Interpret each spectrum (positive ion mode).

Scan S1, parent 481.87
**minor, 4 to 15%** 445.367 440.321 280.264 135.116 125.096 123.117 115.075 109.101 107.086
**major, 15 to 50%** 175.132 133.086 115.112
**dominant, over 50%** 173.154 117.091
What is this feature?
Fragments with one fitting formula: 173.154 C10H21O2+, 135.116 C10H15+, 133.086 C6H13O3+, 125.096 C8H13O+, 123.117 C9H15+, 117.091 C6H13O2+, 115.112 C7H15O+, 115.075 C6H11O2+, 109.101 C8H13+, 107.086 C8H11+. No confident formula. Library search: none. Eluted at 7.2 min.

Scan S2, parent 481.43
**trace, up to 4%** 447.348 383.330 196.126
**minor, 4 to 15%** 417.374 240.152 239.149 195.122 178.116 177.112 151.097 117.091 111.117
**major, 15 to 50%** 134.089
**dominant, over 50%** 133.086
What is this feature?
Fragments with one fitting formula: 151.097 C6H15O4+, 133.086 C6H13O3+, 111.117 C8H15+. No confident formula. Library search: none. Eluted at 7.2 min.

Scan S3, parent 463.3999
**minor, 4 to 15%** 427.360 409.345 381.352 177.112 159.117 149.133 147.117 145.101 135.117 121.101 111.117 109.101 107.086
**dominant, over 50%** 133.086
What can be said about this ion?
Fragments with one fitting formula: 159.117 C12H15+, 149.133 C11H17+, 147.117 C11H15+, 145.101 C11H13+, 135.117 C10H15+, 133.086 C6H13O3+, 111.117 C8H15+, 109.101 C8H13+, 107.086 C8H11+. No confident formula. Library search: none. Eluted at 7.2 min.

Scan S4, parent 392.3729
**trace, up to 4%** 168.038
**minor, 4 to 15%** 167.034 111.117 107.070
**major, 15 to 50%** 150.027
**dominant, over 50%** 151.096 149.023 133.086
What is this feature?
Fragments with one fitting formula: 151.096 C6H15O4+, 133.086 C6H13O3+, 111.117 C8H15+, 107.070 C4H11O3+. No confident formula. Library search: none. Eluted at 7.3 min.

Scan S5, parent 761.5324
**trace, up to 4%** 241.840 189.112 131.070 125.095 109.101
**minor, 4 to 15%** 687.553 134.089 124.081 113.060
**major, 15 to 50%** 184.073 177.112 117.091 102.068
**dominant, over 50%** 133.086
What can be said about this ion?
Fragments with one fitting formula: 133.086 C6H13O3+, 117.091 C6H13O2+. No confident formula. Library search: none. Eluted at 7.3 min.

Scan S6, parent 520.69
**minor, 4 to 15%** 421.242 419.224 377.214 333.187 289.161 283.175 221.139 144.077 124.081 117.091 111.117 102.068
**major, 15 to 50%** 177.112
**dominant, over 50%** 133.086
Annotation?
Fragments with one fitting formula: 144.077 C5H10N3O2+, 133.086 C6H13O3+, 117.091 C6H13O2+, 111.117 C8H15+. No confident formula. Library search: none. Eluted at 7.3 min.

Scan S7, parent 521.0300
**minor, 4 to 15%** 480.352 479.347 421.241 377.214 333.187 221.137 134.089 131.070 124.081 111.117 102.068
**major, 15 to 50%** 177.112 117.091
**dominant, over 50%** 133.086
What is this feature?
Fragments with one fitting formula: 133.086 C6H13O3+, 117.091 C6H13O2+. No confident formula. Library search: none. Eluted at 7.4 min.

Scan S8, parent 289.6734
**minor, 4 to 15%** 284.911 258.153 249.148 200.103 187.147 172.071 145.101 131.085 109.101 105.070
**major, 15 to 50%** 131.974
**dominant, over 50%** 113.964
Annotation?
No confident formula. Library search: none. Eluted at 7.4 min.

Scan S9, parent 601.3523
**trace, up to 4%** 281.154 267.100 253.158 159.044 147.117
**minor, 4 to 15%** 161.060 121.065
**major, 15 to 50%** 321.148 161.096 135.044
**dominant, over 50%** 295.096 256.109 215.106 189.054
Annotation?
Fragments with one fitting formula: 121.065 C8H9O+. No confident formula. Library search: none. Eluted at 7.4 min.

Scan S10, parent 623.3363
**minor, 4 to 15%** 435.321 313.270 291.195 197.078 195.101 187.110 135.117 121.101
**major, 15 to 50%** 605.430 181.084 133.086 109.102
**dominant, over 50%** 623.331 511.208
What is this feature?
Fragments with one fitting formula: 135.117 C10H15+, 133.086 C6H13O3+, 109.102 C8H13+. No confident formula. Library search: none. Eluted at 7.5 min.

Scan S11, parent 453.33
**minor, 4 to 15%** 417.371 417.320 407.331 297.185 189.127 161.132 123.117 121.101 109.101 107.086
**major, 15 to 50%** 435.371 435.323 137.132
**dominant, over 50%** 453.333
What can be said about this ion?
Fragments with one fitting formula: 161.132 C12H17+, 137.132 C10H17+, 123.117 C9H15+, 109.101 C8H13+, 107.086 C8H11+. No confident formula. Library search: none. Eluted at 7.5 min.

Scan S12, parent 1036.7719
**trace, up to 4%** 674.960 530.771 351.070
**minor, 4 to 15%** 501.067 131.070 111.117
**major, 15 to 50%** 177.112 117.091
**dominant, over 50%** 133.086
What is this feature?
Fragments with one fitting formula: 133.086 C6H13O3+, 131.070 C6H11O3+, 117.091 C6H13O2+, 111.117 C8H15+. No confident formula. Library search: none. Eluted at 7.5 min.

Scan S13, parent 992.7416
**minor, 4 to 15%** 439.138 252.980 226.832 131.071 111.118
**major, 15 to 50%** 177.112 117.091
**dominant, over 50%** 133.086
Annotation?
Fragments with one fitting formula: 133.086 C6H13O3+, 117.091 C6H13O2+. No confident formula. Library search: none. Eluted at 7.6 min.

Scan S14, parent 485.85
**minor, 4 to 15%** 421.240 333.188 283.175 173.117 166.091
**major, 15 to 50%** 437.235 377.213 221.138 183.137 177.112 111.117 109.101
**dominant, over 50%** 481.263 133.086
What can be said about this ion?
Fragments with one fitting formula: 133.086 C6H13O3+, 111.117 C8H15+, 109.101 C8H13+. No confident formula. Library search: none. Eluted at 7.6 min.

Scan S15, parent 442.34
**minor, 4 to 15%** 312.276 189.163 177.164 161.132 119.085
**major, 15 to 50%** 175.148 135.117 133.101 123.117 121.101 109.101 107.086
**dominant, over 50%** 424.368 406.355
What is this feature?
Tentative composition C29H45O3+. The selected precursor is its M+1 isotope peak. Estimated probability 0.82. Eluted at 7.6 min.

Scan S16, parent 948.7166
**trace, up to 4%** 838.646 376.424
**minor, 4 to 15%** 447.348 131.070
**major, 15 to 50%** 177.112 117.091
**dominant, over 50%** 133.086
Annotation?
Fragments with one fitting formula: 133.086 C6H13O3+, 117.091 C6H13O2+. No confident formula. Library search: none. Eluted at 7.6 min.

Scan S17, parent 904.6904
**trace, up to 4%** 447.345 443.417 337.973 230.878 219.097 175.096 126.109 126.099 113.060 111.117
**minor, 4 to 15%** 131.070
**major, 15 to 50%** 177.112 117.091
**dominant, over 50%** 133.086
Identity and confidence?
Fragments with one fitting formula: 133.086 C6H13O3+, 131.070 C6H11O3+, 117.091 C6H13O2+. No confident formula. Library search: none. Eluted at 7.6 min.

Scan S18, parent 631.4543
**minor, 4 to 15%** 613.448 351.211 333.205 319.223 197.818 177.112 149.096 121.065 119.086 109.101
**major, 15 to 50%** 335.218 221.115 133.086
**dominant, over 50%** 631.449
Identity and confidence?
Fragments with one fitting formula: 149.096 C10H13O+, 133.086 C6H13O3+, 121.065 C8H9O+, 119.086 C9H11+, 109.101 C8H13+. No confident formula. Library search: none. Eluted at 7.6 min.

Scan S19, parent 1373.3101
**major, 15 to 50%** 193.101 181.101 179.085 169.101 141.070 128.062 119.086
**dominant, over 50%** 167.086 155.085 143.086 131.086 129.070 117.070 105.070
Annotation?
Fragments with one fitting formula: 169.101 C13H13+, 167.086 C13H11+, 155.085 C12H11+, 143.086 C11H11+, 141.070 C11H9+, 131.086 C10H11+, 129.070 C10H9+, 119.086 C9H11+, 117.070 C9H9+, 105.070 C8H9+. No confident formula. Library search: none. Eluted at 7.6 min.

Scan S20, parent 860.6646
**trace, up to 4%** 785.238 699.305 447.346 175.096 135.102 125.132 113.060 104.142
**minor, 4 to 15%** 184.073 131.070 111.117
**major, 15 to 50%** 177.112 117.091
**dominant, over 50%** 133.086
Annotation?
Fragments with one fitting formula: 133.086 C6H13O3+, 131.070 C6H11O3+, 117.091 C6H13O2+, 111.117 C8H15+. No confident formula. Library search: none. Eluted at 7.6 min.

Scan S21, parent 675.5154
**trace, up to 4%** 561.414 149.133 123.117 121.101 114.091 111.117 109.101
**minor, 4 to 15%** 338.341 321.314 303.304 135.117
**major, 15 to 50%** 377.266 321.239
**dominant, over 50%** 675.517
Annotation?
Fragments with one fitting formula: 149.133 C11H17+, 135.117 C10H15+, 123.117 C9H15+, 114.091 C6H12NO+, 111.117 C8H15+, 109.101 C8H13+. No confident formula. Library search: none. Eluted at 7.6 min.

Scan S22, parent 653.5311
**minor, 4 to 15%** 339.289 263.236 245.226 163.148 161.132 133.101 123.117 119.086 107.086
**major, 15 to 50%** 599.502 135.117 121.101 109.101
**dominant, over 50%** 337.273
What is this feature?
Fragments with one fitting formula: 163.148 C12H19+, 161.132 C12H17+, 135.117 C10H15+, 133.101 C10H13+, 123.117 C9H15+, 119.086 C9H11+, 109.101 C8H13+, 107.086 C8H11+. No confident formula. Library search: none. Eluted at 7.6 min.

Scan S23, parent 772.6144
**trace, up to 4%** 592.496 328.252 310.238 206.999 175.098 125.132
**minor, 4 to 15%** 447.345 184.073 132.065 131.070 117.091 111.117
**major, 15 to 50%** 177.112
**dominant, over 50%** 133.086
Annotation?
Fragments with one fitting formula: 133.086 C6H13O3+, 131.070 C6H11O3+, 117.091 C6H13O2+, 111.117 C8H15+. No confident formula. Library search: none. Eluted at 7.7 min.

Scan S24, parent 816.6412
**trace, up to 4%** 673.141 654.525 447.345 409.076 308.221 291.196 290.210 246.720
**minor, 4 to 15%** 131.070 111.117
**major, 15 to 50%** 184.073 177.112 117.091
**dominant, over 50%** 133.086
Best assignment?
Fragments with one fitting formula: 133.086 C6H13O3+, 131.070 C6H11O3+, 117.091 C6H13O2+, 111.117 C8H15+. No confident formula. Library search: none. Eluted at 7.7 min.

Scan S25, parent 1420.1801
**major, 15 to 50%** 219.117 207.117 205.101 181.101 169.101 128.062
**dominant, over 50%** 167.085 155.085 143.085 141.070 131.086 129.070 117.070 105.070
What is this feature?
Fragments with one fitting formula: 169.101 C13H13+, 155.085 C12H11+, 143.085 C11H11+, 141.070 C11H9+, 131.086 C10H11+, 129.070 C10H9+, 117.070 C9H9+, 105.070 C8H9+. No confident formula. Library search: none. Eluted at 7.7 min.

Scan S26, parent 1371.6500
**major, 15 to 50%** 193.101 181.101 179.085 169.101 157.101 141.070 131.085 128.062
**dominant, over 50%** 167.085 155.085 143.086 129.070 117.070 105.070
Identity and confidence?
Fragments with one fitting formula: 169.101 C13H13+, 157.101 C12H13+, 155.085 C12H11+, 143.086 C11H11+, 141.070 C11H9+, 131.085 C10H11+, 129.070 C10H9+, 117.070 C9H9+, 105.070 C8H9+. No confident formula. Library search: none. Eluted at 7.7 min.

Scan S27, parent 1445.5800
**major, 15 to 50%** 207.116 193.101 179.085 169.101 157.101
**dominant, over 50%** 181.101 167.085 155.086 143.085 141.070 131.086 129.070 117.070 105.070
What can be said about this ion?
Fragments with one fitting formula: 169.101 C13H13+, 157.101 C12H13+, 155.086 C12H11+, 143.085 C11H11+, 141.070 C11H9+, 131.086 C10H11+, 129.070 C10H9+, 117.070 C9H9+, 105.070 C8H9+. No confident formula. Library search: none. Eluted at 7.7 min.

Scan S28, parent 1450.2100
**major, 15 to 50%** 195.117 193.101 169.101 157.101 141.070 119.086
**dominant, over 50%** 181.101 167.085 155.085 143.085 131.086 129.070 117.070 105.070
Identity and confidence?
Fragments with one fitting formula: 169.101 C13H13+, 157.101 C12H13+, 155.085 C12H11+, 143.085 C11H11+, 141.070 C11H9+, 131.086 C10H11+, 129.070 C10H9+, 119.086 C9H11+, 117.070 C9H9+, 105.070 C8H9+. No confident formula. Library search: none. Eluted at 7.7 min.

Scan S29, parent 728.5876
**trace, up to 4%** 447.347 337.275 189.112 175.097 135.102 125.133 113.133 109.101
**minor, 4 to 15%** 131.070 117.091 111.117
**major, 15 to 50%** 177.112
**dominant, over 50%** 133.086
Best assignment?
Fragments with one fitting formula: 133.086 C6H13O3+, 131.070 C6H11O3+, 117.091 C6H13O2+, 111.117 C8H15+. No confident formula. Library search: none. Eluted at 7.7 min.

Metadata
Listed for the study as a whole: Homo sapiens, Felis catus
Mass spectrometer: qExactive
Study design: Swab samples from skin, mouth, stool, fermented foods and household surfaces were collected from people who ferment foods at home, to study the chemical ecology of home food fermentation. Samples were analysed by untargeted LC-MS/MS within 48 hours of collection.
Extract: 70% methanol swab extract
Method: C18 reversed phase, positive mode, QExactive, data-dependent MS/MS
Title: Fermentation Festival Samples GNPS
